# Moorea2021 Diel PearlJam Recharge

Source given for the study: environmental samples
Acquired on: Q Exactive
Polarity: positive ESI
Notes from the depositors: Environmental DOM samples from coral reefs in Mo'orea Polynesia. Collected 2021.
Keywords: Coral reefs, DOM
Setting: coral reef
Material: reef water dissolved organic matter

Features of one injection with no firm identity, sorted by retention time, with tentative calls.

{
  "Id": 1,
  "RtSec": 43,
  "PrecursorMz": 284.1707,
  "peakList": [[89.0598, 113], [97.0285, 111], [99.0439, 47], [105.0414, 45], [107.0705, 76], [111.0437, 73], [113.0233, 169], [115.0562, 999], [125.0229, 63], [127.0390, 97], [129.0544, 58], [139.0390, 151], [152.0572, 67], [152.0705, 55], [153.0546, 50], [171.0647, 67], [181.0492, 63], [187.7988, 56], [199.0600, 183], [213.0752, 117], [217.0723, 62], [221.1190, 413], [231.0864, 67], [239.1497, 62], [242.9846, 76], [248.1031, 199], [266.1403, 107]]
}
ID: Ion formula probably C11H26NO7+. The call may need more than this one scan.

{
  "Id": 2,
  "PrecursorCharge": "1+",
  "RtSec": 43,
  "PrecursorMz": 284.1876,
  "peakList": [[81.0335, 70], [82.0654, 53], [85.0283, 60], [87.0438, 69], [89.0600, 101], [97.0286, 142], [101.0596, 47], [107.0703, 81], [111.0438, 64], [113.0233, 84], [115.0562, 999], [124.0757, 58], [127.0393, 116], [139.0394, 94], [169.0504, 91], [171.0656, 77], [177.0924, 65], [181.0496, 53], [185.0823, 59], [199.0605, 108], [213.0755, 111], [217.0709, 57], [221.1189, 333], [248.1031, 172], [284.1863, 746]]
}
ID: Small ions: 127.0393 C6H7O3+, 97.0286 C5H5O2+, 89.0600 C4H9O2+. No confident formula. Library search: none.

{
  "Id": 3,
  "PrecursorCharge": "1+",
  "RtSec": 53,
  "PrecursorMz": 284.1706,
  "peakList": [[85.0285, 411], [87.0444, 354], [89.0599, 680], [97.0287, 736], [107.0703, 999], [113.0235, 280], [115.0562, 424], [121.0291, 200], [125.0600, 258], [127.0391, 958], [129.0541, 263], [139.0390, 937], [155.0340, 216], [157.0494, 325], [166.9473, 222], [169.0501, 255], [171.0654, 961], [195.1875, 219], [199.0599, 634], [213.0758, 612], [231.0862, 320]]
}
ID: Ion formula probably C11H26NO7+. This ion alone may not settle the call.

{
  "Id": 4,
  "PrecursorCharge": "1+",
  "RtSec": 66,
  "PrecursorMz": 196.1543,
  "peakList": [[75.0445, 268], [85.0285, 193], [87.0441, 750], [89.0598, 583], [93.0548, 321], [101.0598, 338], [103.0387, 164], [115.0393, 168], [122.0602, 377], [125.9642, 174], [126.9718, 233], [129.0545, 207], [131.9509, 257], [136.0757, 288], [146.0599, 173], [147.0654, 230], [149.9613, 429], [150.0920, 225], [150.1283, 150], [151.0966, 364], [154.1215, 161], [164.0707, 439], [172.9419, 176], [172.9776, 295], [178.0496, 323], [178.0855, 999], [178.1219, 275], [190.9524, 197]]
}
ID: Mass differences fit C2H7N to 151.0966. Ion formula probably C8H22NO4+. This scan alone may not settle the call.

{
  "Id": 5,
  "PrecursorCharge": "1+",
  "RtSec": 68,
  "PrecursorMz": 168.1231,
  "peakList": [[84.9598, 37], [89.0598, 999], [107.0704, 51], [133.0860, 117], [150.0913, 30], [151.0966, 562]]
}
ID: Mass differences fit NH3 to 151.0966, H2O + NH3 to 133.0860. Likely Triethylene glycol, OCCOCCOCCO (C6H14O4, [M+NH4]+). Class: Organooxygen compounds.
Structure candidates for C6H14O4 [M+NH4]+, most likely first: Triethylene glycol, OCCOCCOCCO, p=80% | other, p=20%

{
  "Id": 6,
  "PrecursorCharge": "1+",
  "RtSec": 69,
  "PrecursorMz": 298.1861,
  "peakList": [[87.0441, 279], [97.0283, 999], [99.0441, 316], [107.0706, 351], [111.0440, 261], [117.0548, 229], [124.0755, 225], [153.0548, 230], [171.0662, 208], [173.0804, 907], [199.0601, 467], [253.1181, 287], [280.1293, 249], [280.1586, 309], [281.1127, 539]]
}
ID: Small ions: 107.0706 C4H11O3+, 97.0283 C5H5O2+, 87.0441 C4H7O2+. No confident formula. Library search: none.

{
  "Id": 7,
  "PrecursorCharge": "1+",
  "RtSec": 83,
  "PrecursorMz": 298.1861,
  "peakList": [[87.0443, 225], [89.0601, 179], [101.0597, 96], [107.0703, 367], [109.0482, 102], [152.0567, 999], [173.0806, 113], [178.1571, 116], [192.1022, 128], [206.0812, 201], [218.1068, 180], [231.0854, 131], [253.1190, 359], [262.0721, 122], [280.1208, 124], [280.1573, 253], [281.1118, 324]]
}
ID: Small ions: 107.0703 C4H11O3+, 89.0601 C4H9O2+, 87.0443 C4H7O2+. Often a marker: 89.0601 (polyethylene glycol unit); isomers are possible. No confident formula. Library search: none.

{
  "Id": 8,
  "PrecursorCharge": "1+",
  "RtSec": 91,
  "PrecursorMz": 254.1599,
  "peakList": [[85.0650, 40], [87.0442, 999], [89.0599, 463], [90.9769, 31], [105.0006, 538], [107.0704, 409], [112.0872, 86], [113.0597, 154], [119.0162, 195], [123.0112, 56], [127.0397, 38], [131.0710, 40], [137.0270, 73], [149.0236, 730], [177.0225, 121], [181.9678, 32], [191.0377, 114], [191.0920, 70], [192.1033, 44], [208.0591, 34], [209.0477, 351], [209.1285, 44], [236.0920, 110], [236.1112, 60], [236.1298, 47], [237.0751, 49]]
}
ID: Fragments: 107.0704 C4H11O3+, 89.0599 C4H9O2+, 87.0442 C4H7O2+. Ion formula probably C10H24NO6+.

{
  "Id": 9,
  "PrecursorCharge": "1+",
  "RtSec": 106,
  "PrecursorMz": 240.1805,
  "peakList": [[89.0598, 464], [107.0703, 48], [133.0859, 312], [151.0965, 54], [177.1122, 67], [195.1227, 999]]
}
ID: Mass differences fit C2H7N to 195.1227. Assigned ions: 195.1227 C8H19O5+, 177.1122 C8H17O4+, 89.0598 C4H9O2+. Likely 3,6,9,12-Tetraoxatetradecan-1-ol, CCOCCOCCOCCOCCO (C10H22O5, [M+NH4]+). Class: Organooxygen compounds.
Structure candidates for C10H22O5 [M+NH4]+, most likely first: 3,6,9,12-Tetraoxatetradecan-1-ol, CCOCCOCCOCCOCCO, p=73% | other, p=27%

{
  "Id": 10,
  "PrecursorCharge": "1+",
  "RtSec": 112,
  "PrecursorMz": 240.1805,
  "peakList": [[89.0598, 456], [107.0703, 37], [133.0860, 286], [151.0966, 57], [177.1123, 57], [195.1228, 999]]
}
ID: Mass differences fit C2H7N to 195.1228. Likely 3,6,9,12-Tetraoxatetradecan-1-ol, CCOCCOCCOCCOCCO (C10H22O5, [M+NH4]+). Class: Organooxygen compounds.
Structure candidates for C10H22O5 [M+NH4]+, most likely first: 3,6,9,12-Tetraoxatetradecan-1-ol, CCOCCOCCOCCOCCO, p=73% | other, p=27%

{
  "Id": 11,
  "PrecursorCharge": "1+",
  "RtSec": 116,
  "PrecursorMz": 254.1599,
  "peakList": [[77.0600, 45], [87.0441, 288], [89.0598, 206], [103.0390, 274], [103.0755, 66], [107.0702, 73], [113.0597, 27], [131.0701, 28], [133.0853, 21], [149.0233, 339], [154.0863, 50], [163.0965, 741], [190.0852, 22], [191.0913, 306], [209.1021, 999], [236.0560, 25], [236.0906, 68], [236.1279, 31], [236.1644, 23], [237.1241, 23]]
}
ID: Mass differences fit C2H7N to 209.1021, C3H9NO2 to 163.0965. Ion formula probably C10H24NO6+.

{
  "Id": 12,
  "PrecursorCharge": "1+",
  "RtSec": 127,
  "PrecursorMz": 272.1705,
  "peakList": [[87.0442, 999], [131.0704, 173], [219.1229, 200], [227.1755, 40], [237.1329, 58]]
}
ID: C10H26NO7+; most likely C10H22O7 as [M+NH4]+. No structure assigned.

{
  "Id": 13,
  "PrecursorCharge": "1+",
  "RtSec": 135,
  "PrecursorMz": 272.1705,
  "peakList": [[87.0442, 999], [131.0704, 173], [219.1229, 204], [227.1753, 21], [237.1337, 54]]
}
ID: C10H26NO7+; most likely C10H22O7 as [M+NH4]+. No structure assigned.

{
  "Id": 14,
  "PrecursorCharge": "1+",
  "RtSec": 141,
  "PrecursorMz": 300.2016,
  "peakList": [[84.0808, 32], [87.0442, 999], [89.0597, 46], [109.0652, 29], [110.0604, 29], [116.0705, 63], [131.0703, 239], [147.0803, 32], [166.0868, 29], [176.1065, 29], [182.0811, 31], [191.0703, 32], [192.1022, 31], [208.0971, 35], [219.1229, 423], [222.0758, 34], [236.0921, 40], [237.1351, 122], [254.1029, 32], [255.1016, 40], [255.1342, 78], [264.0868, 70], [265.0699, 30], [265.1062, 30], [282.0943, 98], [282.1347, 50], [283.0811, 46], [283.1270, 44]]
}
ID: Likely Hexaethylene glycol, OCCOCCOCCOCCOCCOCCO (C12H26O7, [M+NH4]+). Class: Organooxygen compounds. This scan alone may not settle the call.
Structure candidates for C12H26O7 [M+NH4]+, most likely first: Hexaethylene glycol, OCCOCCOCCOCCOCCOCCO, p=85% | other, p=15%

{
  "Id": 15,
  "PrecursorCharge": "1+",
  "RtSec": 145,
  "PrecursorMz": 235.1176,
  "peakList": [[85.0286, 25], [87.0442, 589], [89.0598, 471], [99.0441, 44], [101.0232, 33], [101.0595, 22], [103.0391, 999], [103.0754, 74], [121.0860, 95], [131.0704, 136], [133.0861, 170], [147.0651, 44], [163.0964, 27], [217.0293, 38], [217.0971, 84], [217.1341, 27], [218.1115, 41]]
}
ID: Mass differences fit C6H10O4 to 89.0598. C10H19O6+; most likely C10H18O6 as [M+H]+. No structure assigned.
Structure candidates, most likely first: O=C1COCCOCCOCCOCCO1 as [M+H]+ (in silico), p=12% | O=C(CO)OCCOCCOCCOCCO as [M+H-H2O]+, p=5% | other, p=83%

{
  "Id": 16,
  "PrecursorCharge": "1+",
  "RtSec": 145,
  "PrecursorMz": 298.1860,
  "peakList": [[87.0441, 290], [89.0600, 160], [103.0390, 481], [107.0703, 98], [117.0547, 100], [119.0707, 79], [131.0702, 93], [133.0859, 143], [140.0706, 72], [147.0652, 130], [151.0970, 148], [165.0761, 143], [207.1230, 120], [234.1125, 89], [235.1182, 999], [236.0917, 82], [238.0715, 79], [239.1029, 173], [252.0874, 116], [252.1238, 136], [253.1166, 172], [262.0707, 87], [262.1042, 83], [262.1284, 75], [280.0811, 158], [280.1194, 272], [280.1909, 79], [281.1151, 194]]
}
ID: Mass differences fit C3H9NO2 to 207.1230. C12H28NO7+; most likely C12H24O7 as [M+NH4]+. No structure assigned.

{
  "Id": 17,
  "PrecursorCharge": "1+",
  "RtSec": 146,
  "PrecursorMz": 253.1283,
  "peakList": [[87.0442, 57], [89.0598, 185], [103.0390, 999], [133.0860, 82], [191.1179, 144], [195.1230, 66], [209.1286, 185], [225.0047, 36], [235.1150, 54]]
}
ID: Tentatively O=C(CO)OCCOCCOCCOCCO (C10H20O7, [M+H]+).
Structure candidates for C10H20O7 [M+H]+, most likely first: O=C(CO)OCCOCCOCCOCCO, p=52% | other, p=48%

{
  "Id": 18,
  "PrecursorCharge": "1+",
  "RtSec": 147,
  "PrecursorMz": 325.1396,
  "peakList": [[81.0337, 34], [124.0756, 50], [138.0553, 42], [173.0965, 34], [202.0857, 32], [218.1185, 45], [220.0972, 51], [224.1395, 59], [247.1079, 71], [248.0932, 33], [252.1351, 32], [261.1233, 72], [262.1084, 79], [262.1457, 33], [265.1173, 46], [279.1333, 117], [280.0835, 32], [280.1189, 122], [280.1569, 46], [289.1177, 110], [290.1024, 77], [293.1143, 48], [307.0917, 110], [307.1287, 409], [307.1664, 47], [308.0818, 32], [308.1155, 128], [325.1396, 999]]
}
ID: Mass differences fit H2O to 307.1287, 2 H2O to 289.1177, CH3NO to 280.1189, CH2O2 to 279.1333. C15H21N2O6+; most likely C15H20N2O6 as [M+H]+. No structure assigned.

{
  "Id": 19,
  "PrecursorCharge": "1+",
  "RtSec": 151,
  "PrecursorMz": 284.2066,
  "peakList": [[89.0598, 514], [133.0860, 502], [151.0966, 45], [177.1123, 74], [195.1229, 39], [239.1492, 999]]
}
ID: Mass differences fit C2H7N to 239.1492. Main product ions: 239.1492 C10H23O6+, 151.0966 C6H15O4+, 133.0860 C6H13O3+, 89.0598 C4H9O2+. Tentatively 3,6,9,12,15-Pentaoxaheptadecan-1-ol, CCOCCOCCOCCOCCOCCO (C12H26O6, [M+NH4]+). Class: Organooxygen compounds.
Structure candidates for C12H26O6 [M+NH4]+, most likely first: 3,6,9,12,15-Pentaoxaheptadecan-1-ol, CCOCCOCCOCCOCCOCCO, p=55% | other, p=45%
